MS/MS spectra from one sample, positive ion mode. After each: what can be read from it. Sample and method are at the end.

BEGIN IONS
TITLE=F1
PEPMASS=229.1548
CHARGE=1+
55.0182 1
58.0655 3 C3H8N+
60.0811 3 C3H10N+
70.0654 24 C4H8N+
96.9166 1
114.0554 2 C5H8NO2+
114.0915 1 C6H12NO+
142.0866 15 C7H12NO2+ (loss of C4H9NO)
212.0719 1
229.1550 100 C11H21N2O3+ (precursor)
END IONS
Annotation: Tentatively Tmap, CC(C(=O)N1CCCC1C(=O)[O-])[N+](C)(C)C or a related isomer (C11H21N2O3, [M]+). Class: Carboxylic acids and derivatives. Retention 92 s.
Chance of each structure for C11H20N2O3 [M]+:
Tmap, CC(C(=O)N1CCCC1C(=O)[O-])[N+](C)(C)C: 44%
other: 56%

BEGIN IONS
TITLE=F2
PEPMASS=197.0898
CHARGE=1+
152.0320 64 C5H7NNaO3+ (loss of C2H7N)
152.0682 21 C6H11NNaO2+ (loss of CH3NO)
179.0794 93 C7H12N2NaO2+ (loss of H2O)
180.0635 8 C7H11NNaO3+ (loss of NH3)
197.0900 100 C7H14N2NaO3+ (precursor)
END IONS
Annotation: [M+Na]+ of C7H14N2O3; probably Theanine, CCNC(=O)CCC(N)C(=O)O or a near isomer. Class: Carboxylic acids and derivatives. Retention 92 s.
Chance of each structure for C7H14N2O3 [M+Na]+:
Theanine, CCNC(=O)CCC(N)C(=O)O: 45%
other: 55%

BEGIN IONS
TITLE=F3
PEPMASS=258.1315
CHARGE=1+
84.0442 3 C4H6NO+
148.8162 3
155.0683 16 C6H12NaO3+
158.0430 3 C4H9NNaO4+
171.0627 44 C6H12NaO4+ (loss of C4H9NO)
258.1317 100 C10H21NNaO5+ (precursor)
END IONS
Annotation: Tentative composition C10H21NNaO5+. Retention 93 s.

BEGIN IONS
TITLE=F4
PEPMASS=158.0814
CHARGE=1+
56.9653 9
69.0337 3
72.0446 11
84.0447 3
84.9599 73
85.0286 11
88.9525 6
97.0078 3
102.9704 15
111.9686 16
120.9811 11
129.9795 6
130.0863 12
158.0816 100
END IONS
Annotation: Ion formula C7H12NO3+; adduct and structure open. A better scan would help confirm this. Retention 98 s.

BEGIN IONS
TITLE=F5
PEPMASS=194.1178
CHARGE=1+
58.0656 16 C3H8N+
107.0494 17 C7H7O+ (loss of C4H9NO)
135.0442 63 C8H7O2+ (loss of C3H9N)
194.1180 100 C11H16NO2+ (precursor)
END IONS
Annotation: Tentatively (4-carboxyphenyl)methyl-trimethylazanium, C[N+](C)(C)Cc1ccc(C(=O)O)cc1 or a related isomer (C11H16NO2, [M]+). Retention 101 s.
Chance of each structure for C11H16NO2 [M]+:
(4-carboxyphenyl)methyl-trimethylazanium, C[N+](C)(C)Cc1ccc(C(=O)O)cc1: 35%
(3-carboxyphenyl)methyl-trimethylazanium, C[N+](C)(C)Cc1cccc(C(=O)O)c1: 6%
other: 59%

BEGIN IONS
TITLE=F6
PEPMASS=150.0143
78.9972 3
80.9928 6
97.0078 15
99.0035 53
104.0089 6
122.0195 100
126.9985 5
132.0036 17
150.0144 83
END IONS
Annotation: Precursor loses H2O to 132.0036, CO to 122.0195. Retention 111 s.

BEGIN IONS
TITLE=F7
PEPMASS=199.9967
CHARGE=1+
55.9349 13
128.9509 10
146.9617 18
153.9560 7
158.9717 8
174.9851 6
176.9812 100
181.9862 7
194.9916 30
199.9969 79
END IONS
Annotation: Likely inorganic or metal-containing ion. Retention 111 s.

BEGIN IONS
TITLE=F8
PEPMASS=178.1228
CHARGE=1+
58.0656 23 C3H8N+
59.0731 2
88.0217 3
90.9480 2
91.0544 52 C7H7+ (loss of C4H9NO)
113.9638 8
119.0494 44 C8H7O+ (loss of C3H9N)
131.9745 3
141.9591 2
159.9698 2
178.1230 100 C11H16NO+ (precursor)
END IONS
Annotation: C11H16NO+; most likely C11H15NO as [M+H]+. No structure assigned. A better scan would help confirm this. Retention 128 s.
Chance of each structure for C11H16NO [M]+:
trimethyl(phenacyl)azanium, C[N+](C)(C)CC(=O)c1ccccc1: 11%
[(E)-2-(4-hydroxyphenyl)ethenyl]-trimethylazanium, C[N+](C)(C)C=Cc1ccc(O)cc1: 3%
other: 86%

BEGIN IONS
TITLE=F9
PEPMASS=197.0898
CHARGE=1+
152.0320 54 C5H7NNaO3+ (loss of C2H7N)
152.0683 17 C6H11NNaO2+ (loss of CH3NO)
179.0794 100 C7H12N2NaO2+ (loss of H2O)
180.0640 9 C7H11NNaO3+ (loss of NH3)
197.0900 95 C7H14N2NaO3+ (precursor)
END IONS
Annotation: Tentatively Theanine, CCNC(=O)CCC(N)C(=O)O (C7H14N2O3, [M+Na]+). Retention 131 s.
Chance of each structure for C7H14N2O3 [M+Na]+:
Theanine, CCNC(=O)CCC(N)C(=O)O: 51%
other: 49%

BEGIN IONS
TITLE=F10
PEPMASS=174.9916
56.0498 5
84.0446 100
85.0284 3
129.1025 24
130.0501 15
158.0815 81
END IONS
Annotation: Likely calcium adduct ion: CaC4H7O5+. A better scan would help confirm this. Retention 132 s.

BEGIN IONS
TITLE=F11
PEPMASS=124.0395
78.0340 1 C5H4N+ (loss of CH2O2)
78.9972 1
80.0497 11 C5H6N+ (loss of CO2)
96.0446 8 C5H6NO+ (loss of CO)
97.0079 3
99.0034 1
122.0194 2
124.0396 100 C6H6NO2+ (precursor)
END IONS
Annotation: [M+H]+ of C6H5NO2, probably nicotinic acid, O=C(O)c1cccnc1. Class: Pyridines and derivatives. Retention 132 s.
Chance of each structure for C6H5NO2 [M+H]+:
nicotinic acid, O=C(O)c1cccnc1: 87%
other: 13%

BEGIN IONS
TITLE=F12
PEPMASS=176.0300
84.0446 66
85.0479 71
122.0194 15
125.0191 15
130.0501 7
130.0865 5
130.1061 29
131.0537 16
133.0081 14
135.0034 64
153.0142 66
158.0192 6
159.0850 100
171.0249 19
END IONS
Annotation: Unknown. Retention 133 s.

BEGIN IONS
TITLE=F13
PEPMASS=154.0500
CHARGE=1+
65.0388 4 C5H5+ (loss of C2H3NO3)
80.0496 8 C5H6N+ (loss of C2H2O3)
92.0497 3 C6H6N+ (loss of CH2O3)
108.0446 19 C6H6NO+ (loss of CH2O2)
110.0603 1 C6H8NO+ (loss of CO2)
111.0441 6 C6H7O2+ (loss of HNCO)
116.9667 6
126.0549 1
130.9821 29
135.9452 2
136.0394 14 C7H6NO2+ (loss of H2O)
154.0501 100 C7H8NO3+ (precursor)
END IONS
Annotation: C7H8NO3+; most likely C7H7NO3 as [M+H]+. No structure assigned. Retention 140 s.
Chance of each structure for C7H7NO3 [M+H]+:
5-Aminosalicylic acid, Nc1ccc(O)c(C(=O)O)c1: 21%
3-amino-4-hydroxybenzoic acid, Nc1cc(C(=O)O)ccc1O: 5%
4-hydroxy-3-hydroxyiminocyclohexa-1,5-diene-1-carbaldehyde, O=CC1=CC(=NO)C(O)C=C1: 5%
other: 69%

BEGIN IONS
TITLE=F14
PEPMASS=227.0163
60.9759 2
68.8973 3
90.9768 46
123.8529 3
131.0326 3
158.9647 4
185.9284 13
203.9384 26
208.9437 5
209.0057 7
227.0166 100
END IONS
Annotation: Likely inorganic or metal-containing ion. Retention 143 s.

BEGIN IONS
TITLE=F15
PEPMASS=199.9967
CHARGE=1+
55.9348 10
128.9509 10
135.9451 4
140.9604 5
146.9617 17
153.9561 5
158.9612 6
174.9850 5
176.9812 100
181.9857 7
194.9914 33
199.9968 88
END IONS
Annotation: Likely inorganic or metal-containing ion. Retention 144 s.

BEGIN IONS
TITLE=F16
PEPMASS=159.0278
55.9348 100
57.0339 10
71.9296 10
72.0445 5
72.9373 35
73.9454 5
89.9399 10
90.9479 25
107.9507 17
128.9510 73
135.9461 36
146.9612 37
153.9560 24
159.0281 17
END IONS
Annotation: Likely inorganic or metal-containing ion. Retention 147 s.

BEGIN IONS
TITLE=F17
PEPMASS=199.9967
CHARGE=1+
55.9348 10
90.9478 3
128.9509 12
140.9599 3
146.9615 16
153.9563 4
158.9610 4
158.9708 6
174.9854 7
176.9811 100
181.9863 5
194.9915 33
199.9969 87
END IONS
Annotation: Likely inorganic or metal-containing ion. Retention 169 s.

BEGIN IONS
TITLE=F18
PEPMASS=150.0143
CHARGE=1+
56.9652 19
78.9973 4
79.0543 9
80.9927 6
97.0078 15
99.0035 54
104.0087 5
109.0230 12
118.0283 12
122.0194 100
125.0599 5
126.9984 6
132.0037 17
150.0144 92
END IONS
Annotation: Precursor loses H2O to 132.0037, CO to 122.0194. Retention 180 s.

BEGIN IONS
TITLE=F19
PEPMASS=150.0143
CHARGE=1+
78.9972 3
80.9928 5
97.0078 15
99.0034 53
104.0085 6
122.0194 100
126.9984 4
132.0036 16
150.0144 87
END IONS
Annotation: Precursor loses H2O to 132.0036, CO to 122.0194. Retention 222 s.

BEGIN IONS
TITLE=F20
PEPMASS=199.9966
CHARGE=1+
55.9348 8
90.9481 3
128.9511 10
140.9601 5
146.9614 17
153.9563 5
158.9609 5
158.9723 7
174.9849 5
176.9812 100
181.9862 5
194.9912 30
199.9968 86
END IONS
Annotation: Likely inorganic or metal-containing ion. Retention 229 s.

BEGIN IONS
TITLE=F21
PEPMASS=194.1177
58.0656 16 C3H8N+
107.0493 20 C7H7O+ (loss of C4H9NO)
135.0443 62 C8H7O2+ (loss of C3H9N)
194.1179 100 C11H16NO2+ (precursor)
END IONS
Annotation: C11H16NO2+; most likely C11H16NO2 as [M]+. No structure assigned. Retention 230 s.
Chance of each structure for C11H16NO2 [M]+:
(4-carboxyphenyl)methyl-trimethylazanium, C[N+](C)(C)Cc1ccc(C(=O)O)cc1: 52%
(3-carboxyphenyl)methyl-trimethylazanium, C[N+](C)(C)Cc1cccc(C(=O)O)c1: 6%
other: 42%

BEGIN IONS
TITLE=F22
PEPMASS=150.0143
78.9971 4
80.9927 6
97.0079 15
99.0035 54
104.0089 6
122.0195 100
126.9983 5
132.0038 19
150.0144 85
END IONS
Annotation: Precursor loses H2O to 132.0038, CO to 122.0195. Retention 257 s.

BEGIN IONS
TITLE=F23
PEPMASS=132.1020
72.0446 43 C3H6NO+ (loss of C3H8O)
72.9373 8
90.9478 13
99.0034 5
108.9585 5
113.9639 5
114.0916 100 C6H12NO+ (loss of H2O)
122.0195 9
132.1023 8 C6H14NO2+ (precursor)
END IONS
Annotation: Tentatively 4-hydroxy-N,N-dimethylbutanamide, CN(C)C(=O)CCCO or a related isomer (C6H13NO2, [M+H]+). Retention 259 s.
Chance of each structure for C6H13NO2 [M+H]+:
4-hydroxy-N,N-dimethylbutanamide, CN(C)C(=O)CCCO: 55%
3-hydroxy-N,N-dimethylbutanamide, CC(O)CC(=O)N(C)C: 4%
N-ethyl-3-hydroxybutanamide, CCNC(=O)CC(C)O: 3%
other: 38%

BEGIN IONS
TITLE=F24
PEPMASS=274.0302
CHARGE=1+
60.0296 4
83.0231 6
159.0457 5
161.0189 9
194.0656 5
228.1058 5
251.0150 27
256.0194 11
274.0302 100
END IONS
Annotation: Likely metal adduct ion. Retention 259 s.

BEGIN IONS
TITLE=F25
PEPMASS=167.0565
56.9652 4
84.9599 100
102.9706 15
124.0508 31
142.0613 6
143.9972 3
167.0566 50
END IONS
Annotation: C6H7N4O2+; most likely C6H6N4O2 as [M+H]+. No structure assigned. Much of the strong signal is not assigned to this ion. Retention 269 s.

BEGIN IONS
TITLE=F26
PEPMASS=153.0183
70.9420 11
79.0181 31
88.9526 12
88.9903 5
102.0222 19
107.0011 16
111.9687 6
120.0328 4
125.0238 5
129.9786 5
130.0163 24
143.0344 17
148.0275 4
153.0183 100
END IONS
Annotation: Tentatively Gallic acid, O=C(O)c1cc(O)c(O)c(O)c1 (C7H6O5, [M+H-H2O]+). Retention 278 s.

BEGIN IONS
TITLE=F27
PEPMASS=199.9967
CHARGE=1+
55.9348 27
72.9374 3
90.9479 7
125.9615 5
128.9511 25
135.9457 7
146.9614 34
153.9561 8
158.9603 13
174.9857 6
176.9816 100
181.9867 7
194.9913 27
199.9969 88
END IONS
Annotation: Likely inorganic or metal-containing ion. Retention 279 s.

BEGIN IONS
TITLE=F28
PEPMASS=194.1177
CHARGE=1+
58.0655 15 C3H8N+
107.0493 21 C7H7O+ (loss of C4H9NO)
135.0442 54 C8H7O2+ (loss of C3H9N)
170.9733 2
194.1179 100 C11H16NO2+ (precursor)
END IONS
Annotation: C11H16NO2+; most likely C11H16NO2 as [M]+. No structure assigned. Retention 297 s.
Chance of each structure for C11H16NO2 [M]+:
(4-carboxyphenyl)methyl-trimethylazanium, C[N+](C)(C)Cc1ccc(C(=O)O)cc1: 52%
(3-carboxyphenyl)methyl-trimethylazanium, C[N+](C)(C)Cc1cccc(C(=O)O)c1: 6%
other: 42%

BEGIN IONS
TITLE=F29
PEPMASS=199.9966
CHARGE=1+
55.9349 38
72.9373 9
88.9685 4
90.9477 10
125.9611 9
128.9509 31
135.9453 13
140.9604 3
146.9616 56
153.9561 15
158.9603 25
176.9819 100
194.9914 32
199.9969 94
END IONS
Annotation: Likely inorganic or metal-containing ion. Retention 301 s.

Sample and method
Organism or sample type: Camellia sinensis
Acquired on: Thermo Q-Exactive Focus
Preparation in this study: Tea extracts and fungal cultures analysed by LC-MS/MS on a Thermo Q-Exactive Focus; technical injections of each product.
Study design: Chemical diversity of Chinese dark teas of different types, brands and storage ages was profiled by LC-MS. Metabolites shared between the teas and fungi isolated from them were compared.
Material: dark tea leaves
Time: 1 years storage
Factory: Hunan Baishaxi Tea Factory Co. Ltd
Treatment: Dark brick tea
Study: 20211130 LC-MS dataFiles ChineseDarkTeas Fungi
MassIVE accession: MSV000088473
